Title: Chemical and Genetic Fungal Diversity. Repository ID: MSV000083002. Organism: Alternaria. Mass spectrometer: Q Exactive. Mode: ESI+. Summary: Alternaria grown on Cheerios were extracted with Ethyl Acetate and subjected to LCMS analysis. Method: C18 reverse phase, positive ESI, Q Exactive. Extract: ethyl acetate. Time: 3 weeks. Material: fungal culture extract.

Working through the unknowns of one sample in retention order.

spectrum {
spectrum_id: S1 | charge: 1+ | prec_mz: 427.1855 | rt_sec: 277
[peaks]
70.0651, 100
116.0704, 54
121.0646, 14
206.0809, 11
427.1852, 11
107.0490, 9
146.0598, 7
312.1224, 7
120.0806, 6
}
Best ion formula, uncertain: C23H27N2O6+. Estimated probability 0.51.
Peak formulas, by exact mass: 70.0651 C4H8N+; 107.0490 C7H7O+; 116.0704 C5H10NO2+; 120.0806 C8H10N+; 121.0646 C8H9O+; 146.0598 C9H8NO+; 206.0809 C11H12NO3+; 312.1224 C18H18NO4+ loss of C5H9NO2; 427.1852 C23H27N2O6+ (precursor)

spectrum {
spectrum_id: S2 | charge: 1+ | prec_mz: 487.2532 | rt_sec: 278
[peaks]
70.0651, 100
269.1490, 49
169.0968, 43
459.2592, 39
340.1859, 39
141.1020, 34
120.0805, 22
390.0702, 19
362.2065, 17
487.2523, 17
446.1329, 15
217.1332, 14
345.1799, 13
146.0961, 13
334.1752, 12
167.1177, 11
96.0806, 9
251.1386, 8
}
Precursor loses CO to 459.2592. Fragments with one fitting formula: 169.0968 C8H13N2O2+, 167.1177 C9H15N2O+, 146.0961 C10H12N+, 141.1020 C7H13N2O+, 120.0805 C8H10N+, 96.0806 C6H10N+, 70.0651 C4H8N+. Often a marker: 120.0805 (phenylalanine immonium), 70.0651 (proline immonium); isomers are possible.

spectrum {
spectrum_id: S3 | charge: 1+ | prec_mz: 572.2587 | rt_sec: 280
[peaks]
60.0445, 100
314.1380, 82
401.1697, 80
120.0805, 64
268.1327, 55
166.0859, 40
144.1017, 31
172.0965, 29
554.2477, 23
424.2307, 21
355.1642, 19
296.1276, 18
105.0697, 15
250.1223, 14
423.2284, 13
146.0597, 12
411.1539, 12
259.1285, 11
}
Precursor loses H2O to 554.2477. Ranked ion formulas (unconfirmed): C29H38N3O9+ (96% of fragment height); C25H44NNaO10P+ (97% of fragment height). If right, neutral C29H37N3O9, [M+H]+. If C29H38N3O9+: main product ions: 554.2477 C29H36N3O8+, 423.2284 C25H31N2O4+, 411.1539 C22H23N2O6+, 401.1697 C21H25N2O6+, 355.1642 C20H23N2O4+, 314.1380 C18H20NO4+, 296.1276 C18H18NO3+, 268.1327 C17H18NO2+, 259.1285 C11H19N2O5+, 250.1223 C17H16NO+, 172.0965 C8H14NO3+, 166.0859 C9H12NO2+, 146.0597 C9H8NO+, 144.1017 C7H14NO2+, 120.0805 C8H10N+, 105.0697 C8H9+, 60.0445 C2H6NO+.

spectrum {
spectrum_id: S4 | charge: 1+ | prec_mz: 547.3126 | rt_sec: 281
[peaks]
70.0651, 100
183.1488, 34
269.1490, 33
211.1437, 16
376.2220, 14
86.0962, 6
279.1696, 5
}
Fragments with one fitting formula: 86.0962 C5H12N+, 70.0651 C4H8N+. Often a marker: 70.0651 (proline immonium); isomers are possible.

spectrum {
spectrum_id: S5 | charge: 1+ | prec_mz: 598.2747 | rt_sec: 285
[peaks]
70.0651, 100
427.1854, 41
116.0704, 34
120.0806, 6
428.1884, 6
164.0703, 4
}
Fragments with one fitting formula: 120.0806 C8H10N+, 116.0704 C5H10NO2+, 70.0651 C4H8N+. Often a marker: 70.0651 (proline immonium); isomers are possible. Ranked ion formulas (unconfirmed): C31H40N3O9+ (90% of fragment height).

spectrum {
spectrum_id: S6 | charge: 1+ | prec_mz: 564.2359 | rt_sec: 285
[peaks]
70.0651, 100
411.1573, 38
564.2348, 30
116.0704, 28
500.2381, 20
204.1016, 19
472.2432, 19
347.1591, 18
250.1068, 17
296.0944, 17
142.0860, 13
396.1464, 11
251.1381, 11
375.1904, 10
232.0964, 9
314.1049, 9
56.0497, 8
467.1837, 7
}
Fragments with one fitting formula: 142.0860 C7H12NO2+, 116.0704 C5H10NO2+, 70.0651 C4H8N+, 56.0497 C3H6N+. Often a marker: 70.0651 (proline immonium); isomers are possible. Ranked ion formulas (unconfirmed): C27H38N3O8S+ (100% of fragment height).

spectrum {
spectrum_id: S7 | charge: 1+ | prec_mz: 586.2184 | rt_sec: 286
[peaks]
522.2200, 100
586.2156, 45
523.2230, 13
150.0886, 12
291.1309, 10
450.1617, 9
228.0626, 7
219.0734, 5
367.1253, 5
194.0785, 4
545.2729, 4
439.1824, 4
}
Ranked ion formulas (unconfirmed): C27H37N3NaO8S+ (93% of fragment height).

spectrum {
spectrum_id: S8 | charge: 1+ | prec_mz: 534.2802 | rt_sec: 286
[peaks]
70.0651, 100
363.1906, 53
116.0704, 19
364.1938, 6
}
Fragments with one fitting formula: 116.0704 C5H10NO2+, 70.0651 C4H8N+. Often a marker: 70.0651 (proline immonium); isomers are possible. Ranked ion formulas (unconfirmed): C27H40N3O8+ (91% of fragment height).

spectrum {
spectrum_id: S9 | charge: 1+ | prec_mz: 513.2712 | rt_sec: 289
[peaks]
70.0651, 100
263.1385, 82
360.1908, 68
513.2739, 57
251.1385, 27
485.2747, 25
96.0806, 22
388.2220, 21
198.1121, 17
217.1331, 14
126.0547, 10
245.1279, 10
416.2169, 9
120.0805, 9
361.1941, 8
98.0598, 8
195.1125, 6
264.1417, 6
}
Fragments with one fitting formula: 126.0547 C6H8NO2+, 120.0805 C8H10N+, 98.0598 C5H8NO+, 96.0806 C6H10N+, 70.0651 C4H8N+. Often a marker: 70.0651 (proline immonium); isomers are possible.

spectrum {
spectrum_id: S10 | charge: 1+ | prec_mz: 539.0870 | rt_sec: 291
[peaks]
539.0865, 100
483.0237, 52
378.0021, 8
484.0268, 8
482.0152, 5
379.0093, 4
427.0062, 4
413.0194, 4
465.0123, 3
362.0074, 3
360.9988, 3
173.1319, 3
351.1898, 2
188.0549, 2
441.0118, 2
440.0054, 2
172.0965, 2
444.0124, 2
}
Precursor loses C4H8 to 483.0237. Fragments with one fitting formula: 173.1319 C13H17+.

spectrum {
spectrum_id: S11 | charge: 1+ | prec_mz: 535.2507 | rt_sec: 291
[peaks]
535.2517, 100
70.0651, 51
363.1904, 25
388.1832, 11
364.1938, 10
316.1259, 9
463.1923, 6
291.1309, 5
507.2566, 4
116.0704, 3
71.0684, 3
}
Fragments with one fitting formula: 116.0704 C5H10NO2+, 70.0651 C4H8N+. Often a marker: 70.0651 (proline immonium); isomers are possible.

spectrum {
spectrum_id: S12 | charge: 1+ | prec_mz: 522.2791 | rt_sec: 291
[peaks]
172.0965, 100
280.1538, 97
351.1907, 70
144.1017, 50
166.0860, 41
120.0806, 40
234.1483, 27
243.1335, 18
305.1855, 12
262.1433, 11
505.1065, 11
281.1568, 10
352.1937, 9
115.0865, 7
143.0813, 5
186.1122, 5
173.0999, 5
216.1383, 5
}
Fragments with one fitting formula: 172.0965 C8H14NO3+, 166.0860 C9H12NO2+, 144.1017 C7H14NO2+, 143.0813 C6H11N2O2+, 120.0806 C8H10N+, 115.0865 C5H11N2O+. Often a marker: 120.0806 (phenylalanine immonium); isomers are possible. Ranked ion formulas (unconfirmed): C26H40N3O8+ (91% of fragment height).

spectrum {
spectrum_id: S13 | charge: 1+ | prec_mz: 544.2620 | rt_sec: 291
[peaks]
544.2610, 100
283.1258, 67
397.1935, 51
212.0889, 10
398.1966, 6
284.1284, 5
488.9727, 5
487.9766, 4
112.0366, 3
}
Best ion formula, uncertain: C26H39N3NaO8+. Estimated probability 0.60.
Peak formulas, by exact mass: 112.0366 C3H7NNaO2+; 212.0889 C8H15NNaO4+; 283.1258 C11H20N2NaO5+; 397.1935 C17H30N2NaO7+ loss of C9H9NO; 544.2610 C26H39N3NaO8+ (precursor)
Structure candidates for C26H39N3O8 [M+Na]+, most likely first: CCCCCC(=O)NC(Cc1ccc(O)cc1)C(=O)NC(CCC(=O)O)C(=O)NC(CC(C)C)C(=O)O: 13%; something else: 87%

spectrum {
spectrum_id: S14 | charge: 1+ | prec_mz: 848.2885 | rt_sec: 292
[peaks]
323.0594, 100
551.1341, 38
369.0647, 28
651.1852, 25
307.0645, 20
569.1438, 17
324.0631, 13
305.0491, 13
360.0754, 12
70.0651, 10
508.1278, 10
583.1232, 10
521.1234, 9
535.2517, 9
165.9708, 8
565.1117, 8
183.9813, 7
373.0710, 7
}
Fragments with one fitting formula: 70.0651 C4H8N+.

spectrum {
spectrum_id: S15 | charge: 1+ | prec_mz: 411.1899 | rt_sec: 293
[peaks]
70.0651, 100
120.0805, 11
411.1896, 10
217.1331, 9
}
Ranked ion formulas (unconfirmed): C23H27N2O5+ (86% of fragment height). If right, neutral C23H26N2O5, [M+H]+. If C23H27N2O5+: assigned ions: 217.1331 C13H17N2O+, 120.0805 C8H10N+, 70.0651 C4H8N+.

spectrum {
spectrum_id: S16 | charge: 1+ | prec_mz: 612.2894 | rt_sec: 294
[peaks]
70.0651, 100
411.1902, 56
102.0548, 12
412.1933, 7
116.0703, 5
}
Fragments with one fitting formula: 102.0548 C4H8NO2+, 70.0651 C4H8N+. Often a marker: 70.0651 (proline immonium); isomers are possible.

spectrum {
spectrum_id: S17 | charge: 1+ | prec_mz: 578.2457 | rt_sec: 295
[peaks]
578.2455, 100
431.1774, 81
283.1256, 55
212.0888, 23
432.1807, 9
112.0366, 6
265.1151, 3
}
Ranked ion formulas (unconfirmed): C29H37N3NaO8+ (98% of fragment height).

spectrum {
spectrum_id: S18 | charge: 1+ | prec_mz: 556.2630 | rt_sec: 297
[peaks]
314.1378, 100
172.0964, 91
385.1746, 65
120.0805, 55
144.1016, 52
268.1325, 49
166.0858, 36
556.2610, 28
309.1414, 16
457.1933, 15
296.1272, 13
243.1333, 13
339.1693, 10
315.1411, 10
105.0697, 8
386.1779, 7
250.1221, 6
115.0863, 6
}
Fragments with one fitting formula: 172.0964 C8H14NO3+, 144.1016 C7H14NO2+, 120.0805 C8H10N+, 115.0863 C5H11N2O+, 105.0697 C8H9+. Often a marker: 120.0805 (phenylalanine immonium); isomers are possible.

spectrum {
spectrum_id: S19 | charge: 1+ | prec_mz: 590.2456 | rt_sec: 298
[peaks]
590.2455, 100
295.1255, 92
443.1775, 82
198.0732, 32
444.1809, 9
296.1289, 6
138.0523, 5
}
Ranked ion formulas (unconfirmed): C30H37N3NaO8+ (90% of fragment height).

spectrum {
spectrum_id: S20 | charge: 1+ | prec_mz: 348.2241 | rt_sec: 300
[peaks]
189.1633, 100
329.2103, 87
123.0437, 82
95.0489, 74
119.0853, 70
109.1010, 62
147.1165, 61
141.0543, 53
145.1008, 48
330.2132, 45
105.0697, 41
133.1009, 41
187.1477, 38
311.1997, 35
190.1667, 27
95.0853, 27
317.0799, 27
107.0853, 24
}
The ion is C21H31O4+. What was isolated is the M+1 isotope of that ion. Estimated probability 0.98.

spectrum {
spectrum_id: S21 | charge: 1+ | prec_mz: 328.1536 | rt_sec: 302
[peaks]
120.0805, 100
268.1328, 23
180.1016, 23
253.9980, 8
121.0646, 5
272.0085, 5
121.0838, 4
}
Ion C19H22NO4+, likely [M+H]+ of C19H21NO4; structure open. Class: Carboxylic acids and derivatives. Estimated probability 0.82.
Peak formulas, by exact mass: 120.0805 C8H10N+; 121.0646 C8H9O+; 180.1016 C10H14NO2+ loss of C9H8O2; 268.1328 C17H18NO2+ loss of C2H4O2

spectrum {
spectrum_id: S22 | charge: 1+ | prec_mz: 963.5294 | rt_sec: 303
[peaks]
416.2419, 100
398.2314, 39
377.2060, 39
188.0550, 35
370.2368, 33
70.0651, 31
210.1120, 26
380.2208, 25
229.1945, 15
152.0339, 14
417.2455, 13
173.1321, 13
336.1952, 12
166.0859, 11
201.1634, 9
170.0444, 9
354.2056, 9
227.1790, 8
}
Fragments with one fitting formula: 173.1321 C13H17+, 170.0444 C7H8NO4+, 166.0859 C9H12NO2+, 70.0651 C4H8N+. Often a marker: 70.0651 (proline immonium); isomers are possible.

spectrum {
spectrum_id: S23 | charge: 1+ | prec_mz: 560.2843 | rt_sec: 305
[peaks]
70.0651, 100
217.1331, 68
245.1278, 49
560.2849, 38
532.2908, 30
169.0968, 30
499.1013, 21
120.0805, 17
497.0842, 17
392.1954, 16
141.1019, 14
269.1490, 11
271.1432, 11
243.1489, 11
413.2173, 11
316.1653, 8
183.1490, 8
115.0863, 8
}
Precursor loses CO to 532.2908. Fragments with one fitting formula: 169.0968 C8H13N2O2+, 141.1019 C7H13N2O+, 120.0805 C8H10N+, 115.0863 C5H11N2O+, 70.0651 C4H8N+. Often a marker: 120.0805 (phenylalanine immonium), 70.0651 (proline immonium); isomers are possible.

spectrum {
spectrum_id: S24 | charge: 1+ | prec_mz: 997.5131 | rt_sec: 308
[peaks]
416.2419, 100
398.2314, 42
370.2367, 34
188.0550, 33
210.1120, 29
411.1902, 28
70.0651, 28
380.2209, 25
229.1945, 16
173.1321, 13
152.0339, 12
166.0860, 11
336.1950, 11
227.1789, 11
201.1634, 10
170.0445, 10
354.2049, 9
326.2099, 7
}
Fragments with one fitting formula: 173.1321 C13H17+, 170.0445 C7H8NO4+, 166.0860 C9H12NO2+, 70.0651 C4H8N+. Often a marker: 70.0651 (proline immonium); isomers are possible.

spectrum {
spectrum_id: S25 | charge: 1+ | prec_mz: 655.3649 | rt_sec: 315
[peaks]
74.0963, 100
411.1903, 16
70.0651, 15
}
Fragments with one fitting formula: 74.0963 C4H12N+, 70.0651 C4H8N+. Often a marker: 70.0651 (proline immonium); isomers are possible.
